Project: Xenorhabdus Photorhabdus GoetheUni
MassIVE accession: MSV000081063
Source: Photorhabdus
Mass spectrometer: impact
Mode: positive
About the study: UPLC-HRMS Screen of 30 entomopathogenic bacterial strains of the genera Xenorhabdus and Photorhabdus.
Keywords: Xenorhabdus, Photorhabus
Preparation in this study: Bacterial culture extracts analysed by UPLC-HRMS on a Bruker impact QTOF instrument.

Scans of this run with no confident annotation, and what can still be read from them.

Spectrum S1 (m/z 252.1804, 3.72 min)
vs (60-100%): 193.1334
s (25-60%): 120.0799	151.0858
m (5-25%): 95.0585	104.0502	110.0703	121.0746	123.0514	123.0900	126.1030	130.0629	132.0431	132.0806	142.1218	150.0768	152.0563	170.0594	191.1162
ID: Unassigned.

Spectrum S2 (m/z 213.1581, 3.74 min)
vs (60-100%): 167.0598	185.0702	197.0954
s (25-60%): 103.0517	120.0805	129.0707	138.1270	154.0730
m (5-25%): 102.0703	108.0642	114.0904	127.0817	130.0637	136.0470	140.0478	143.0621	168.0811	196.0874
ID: Precursor loses C2H5NO2 to 138.1270. Low-mass fragments fit 138.1270 C9H16N+.

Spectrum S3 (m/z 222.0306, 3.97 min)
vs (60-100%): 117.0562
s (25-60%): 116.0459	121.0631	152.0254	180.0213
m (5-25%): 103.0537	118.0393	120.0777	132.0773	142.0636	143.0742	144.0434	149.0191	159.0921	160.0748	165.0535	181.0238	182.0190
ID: C11H9ClNO2+; most likely C11H8ClNO2 as [M+H]+. No structure assigned.
Peaks: 180.0213 C9H7ClNO+ | 152.0254 C8H7ClN+ | 144.0434 C9H6NO+ | 142.0636 C10H8N+ | 121.0631 C8H9O+ | 103.0537 C8H7+
